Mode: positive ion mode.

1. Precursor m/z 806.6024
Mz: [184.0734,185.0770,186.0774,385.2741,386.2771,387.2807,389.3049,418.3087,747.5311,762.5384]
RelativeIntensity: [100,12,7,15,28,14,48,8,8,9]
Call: Tentative composition C47H85NO7P+. This scan alone may not settle the call. (p = 0.67). tR 60.5 min.
Peaks: 184.0734 = C5H15NO4P+ | 385.2741 = C25H37O3+ | 389.3049 = C25H41O3+ | 418.3087 = C22H45NO4P+ | 747.5311 = C44H76O7P+ (C3H9N lost)

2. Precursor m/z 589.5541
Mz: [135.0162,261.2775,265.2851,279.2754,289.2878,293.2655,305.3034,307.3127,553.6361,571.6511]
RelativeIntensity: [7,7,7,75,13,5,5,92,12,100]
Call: The ion is C39H73O3+. This scan alone may not settle the call. tR 60.5 min.

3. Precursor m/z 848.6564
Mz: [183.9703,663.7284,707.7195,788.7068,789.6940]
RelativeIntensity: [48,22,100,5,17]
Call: Tentative composition C48H91NNaO9+. This scan alone may not settle the call. tR 60.6 min.

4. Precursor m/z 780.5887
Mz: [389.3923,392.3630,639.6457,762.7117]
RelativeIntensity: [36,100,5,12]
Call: Tentative composition C45H83NO7P+. This scan alone may not settle the call. tR 60.6 min.

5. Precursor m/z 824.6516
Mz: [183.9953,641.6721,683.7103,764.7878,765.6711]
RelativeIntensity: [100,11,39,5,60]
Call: Tentative composition C48H91NO7P+. This scan alone may not settle the call. tR 60.7 min.

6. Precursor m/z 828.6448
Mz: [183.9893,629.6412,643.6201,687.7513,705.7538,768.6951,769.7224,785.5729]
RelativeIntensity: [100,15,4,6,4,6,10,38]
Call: Tentative composition C47H91NO8P+. This scan alone may not settle the call. tR 60.8 min.

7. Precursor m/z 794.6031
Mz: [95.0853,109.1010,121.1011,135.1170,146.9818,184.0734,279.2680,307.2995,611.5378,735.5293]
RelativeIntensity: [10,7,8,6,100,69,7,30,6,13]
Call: Tentatively the lipid PC O-36:2 (C44H86NO7P, [M+Na]+). (p = 0.65). tR 60.9 min.
Peaks: 95.0853 = C7H11+ | 109.1010 = C8H13+ | 121.1011 = C9H13+ | 135.1170 = C10H15+ | 146.9818 = C2H5NaO4P+ | 279.2680 = C19H35O+ | 307.2995 = C21H39O+ | 735.5293 = C41H77NaO7P+ (C3H9N lost)

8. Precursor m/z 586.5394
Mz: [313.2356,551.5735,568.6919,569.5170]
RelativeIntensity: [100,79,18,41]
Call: Tentative composition C35H72NO5+. tR 61.0 min.

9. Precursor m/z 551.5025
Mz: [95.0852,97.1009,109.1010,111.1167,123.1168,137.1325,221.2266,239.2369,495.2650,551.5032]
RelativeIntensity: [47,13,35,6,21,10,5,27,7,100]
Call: The ion is C35H67O4+. (p = 1.00). tR 61.0 min.
Peaks: 95.0852 = C7H11+ | 97.1009 = C7H13+ | 109.1010 = C8H13+ | 111.1167 = C8H15+ | 123.1168 = C9H15+ | 137.1325 = C10H17+ | 221.2266 = C16H29+ | 239.2369 = C16H31O+ | 551.5032 = C35H67O4+ (precursor)

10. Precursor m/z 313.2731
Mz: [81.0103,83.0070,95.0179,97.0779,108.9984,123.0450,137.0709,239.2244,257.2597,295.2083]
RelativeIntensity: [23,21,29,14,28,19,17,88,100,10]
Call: Tentative composition C19H37O3+. This scan alone may not settle the call. tR 61.0 min.

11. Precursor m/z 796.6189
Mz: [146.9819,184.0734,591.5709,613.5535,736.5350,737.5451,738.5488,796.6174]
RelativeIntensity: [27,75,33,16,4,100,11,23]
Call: Tentative composition C44H88NNaO7P+. (p = 0.80). tR 61.1 min.
Peaks: 146.9819 = C2H5NaO4P+ | 591.5709 = C39H75O3+ | 737.5451 = C41H79NaO7P+ (C3H9N lost) | 796.6174 = C44H88NNaO7P+ (precursor)

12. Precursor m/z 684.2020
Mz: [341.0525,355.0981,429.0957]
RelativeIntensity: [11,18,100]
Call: Likely siloxane background ion. This scan alone may not settle the call. (p = 0.93). tR 61.2 min.

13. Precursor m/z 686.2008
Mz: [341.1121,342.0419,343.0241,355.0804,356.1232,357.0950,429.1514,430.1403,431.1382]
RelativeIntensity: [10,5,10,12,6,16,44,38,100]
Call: Likely siloxane background ion. This scan alone may not settle the call. (p = 0.93). tR 61.2 min.

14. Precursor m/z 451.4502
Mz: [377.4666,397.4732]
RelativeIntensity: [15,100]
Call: Tentative composition C30H59O2+. Another ion of the same compound would help confirm this. Some main peaks are unassigned, so the spectrum may be mixed. tR 61.2 min.

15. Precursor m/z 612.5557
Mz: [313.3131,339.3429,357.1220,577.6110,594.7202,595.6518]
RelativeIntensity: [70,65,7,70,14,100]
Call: Tentative composition C37H74NO5+. Some main peaks are unassigned, so the spectrum may be mixed. tR 61.2 min.

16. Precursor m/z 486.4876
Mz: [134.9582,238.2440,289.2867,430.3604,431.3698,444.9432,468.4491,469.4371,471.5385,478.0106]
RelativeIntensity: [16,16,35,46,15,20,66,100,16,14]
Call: Tentative composition C30H64NO3+. This scan alone may not settle the call. tR 61.2 min.

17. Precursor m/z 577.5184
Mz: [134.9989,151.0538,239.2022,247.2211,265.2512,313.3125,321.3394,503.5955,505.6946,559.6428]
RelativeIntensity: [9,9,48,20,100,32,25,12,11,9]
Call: Tentative composition C37H69O4+. tR 61.2 min.

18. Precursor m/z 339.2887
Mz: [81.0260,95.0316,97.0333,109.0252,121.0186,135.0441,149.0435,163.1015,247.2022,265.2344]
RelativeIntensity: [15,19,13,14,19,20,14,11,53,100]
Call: Tentative composition C21H39O3+. This scan alone may not settle the call. tR 61.3 min.

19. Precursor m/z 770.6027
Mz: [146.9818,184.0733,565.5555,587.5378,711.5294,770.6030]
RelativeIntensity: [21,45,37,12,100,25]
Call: Tentative composition C42H86NNaO7P+. (p = 0.81). tR 61.3 min.
Peaks: 146.9818 = C2H5NaO4P+ | 565.5555 = C37H73O3+ | 711.5294 = C39H77NaO7P+ (C3H9N lost) | 770.6030 = C42H86NNaO7P+ (precursor)

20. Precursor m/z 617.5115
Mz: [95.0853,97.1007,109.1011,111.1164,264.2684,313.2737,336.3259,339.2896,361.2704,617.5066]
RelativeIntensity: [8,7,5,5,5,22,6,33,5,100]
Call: Low-mass fragments fit 111.1164 C8H15+, 109.1011 C8H13+, 97.1007 C7H13+, 95.0853 C7H11+. Ranked ion formulas (unconfirmed): C34H69N2O7+ 0.13. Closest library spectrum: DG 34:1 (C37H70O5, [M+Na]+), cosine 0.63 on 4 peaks; too weak to name it. tR 61.3 min.

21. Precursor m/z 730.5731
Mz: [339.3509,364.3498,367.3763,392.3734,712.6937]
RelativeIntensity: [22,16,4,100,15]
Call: Tentative composition C41H81NO7P+. This scan alone may not settle the call. Some main peaks are unassigned, so the spectrum may be mixed. tR 61.4 min.

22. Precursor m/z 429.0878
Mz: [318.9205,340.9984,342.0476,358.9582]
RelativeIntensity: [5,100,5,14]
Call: Likely siloxane background ion. This scan alone may not settle the call. (p = 0.93). tR 61.4 min.

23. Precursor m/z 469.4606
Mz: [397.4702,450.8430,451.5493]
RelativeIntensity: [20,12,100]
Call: Tentative composition C30H61O3+. This scan alone may not settle the call. Some main peaks are unassigned, so the spectrum may be mixed. tR 61.5 min.

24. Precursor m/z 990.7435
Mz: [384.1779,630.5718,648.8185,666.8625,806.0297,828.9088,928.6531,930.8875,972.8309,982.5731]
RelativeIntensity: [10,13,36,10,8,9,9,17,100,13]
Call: Tentative composition C54H104NO14+. Another ion of the same compound would help confirm this. tR 61.5 min.

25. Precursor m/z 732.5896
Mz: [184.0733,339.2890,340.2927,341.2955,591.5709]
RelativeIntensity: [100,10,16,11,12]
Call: Tentative composition C41H83NO7P+. Class: Glycerophospholipids. (p = 0.81). tR 61.5 min.
Peaks: 184.0733 = C5H15NO4P+ | 339.2890 = C21H39O3+ | 591.5709 = C39H75O3+

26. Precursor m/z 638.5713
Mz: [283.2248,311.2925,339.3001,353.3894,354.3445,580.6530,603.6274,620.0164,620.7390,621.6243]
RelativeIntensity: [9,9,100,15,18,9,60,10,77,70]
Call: The ion is C39H76NO5+. Some main peaks are unassigned, so the spectrum may be mixed. tR 61.5 min.

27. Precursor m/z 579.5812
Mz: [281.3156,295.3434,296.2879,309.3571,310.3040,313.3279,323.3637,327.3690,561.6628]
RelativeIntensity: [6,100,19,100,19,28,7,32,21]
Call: The ion is C37H75N2O2+. This scan alone may not settle the call. Some main peaks are unassigned, so the spectrum may be mixed. tR 61.6 min.

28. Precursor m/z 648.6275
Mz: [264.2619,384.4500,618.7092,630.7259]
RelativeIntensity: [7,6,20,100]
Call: The ion is C42H82NO3+. This scan alone may not settle the call. Some main peaks are unassigned, so the spectrum may be mixed. tR 61.6 min.

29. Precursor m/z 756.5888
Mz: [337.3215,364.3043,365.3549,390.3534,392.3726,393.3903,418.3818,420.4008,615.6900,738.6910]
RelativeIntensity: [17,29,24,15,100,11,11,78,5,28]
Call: The ion is C43H83NO7P+. This scan alone may not settle the call. Some main peaks are unassigned, so the spectrum may be mixed. tR 61.7 min.

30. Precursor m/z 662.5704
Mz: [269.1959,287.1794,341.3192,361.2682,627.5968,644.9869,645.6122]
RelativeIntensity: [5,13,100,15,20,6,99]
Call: Tentative composition C41H76NO5+. tR 61.7 min.

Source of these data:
Organism: Homo sapiens
Instrument: LTQ Orbitrap Velos
Method: lipidomics, positive mode
Treatment: MERS-CoV delta16 mutant infection
Time: 12 hours
Material: Calu-3 2B4 cells
Dataset: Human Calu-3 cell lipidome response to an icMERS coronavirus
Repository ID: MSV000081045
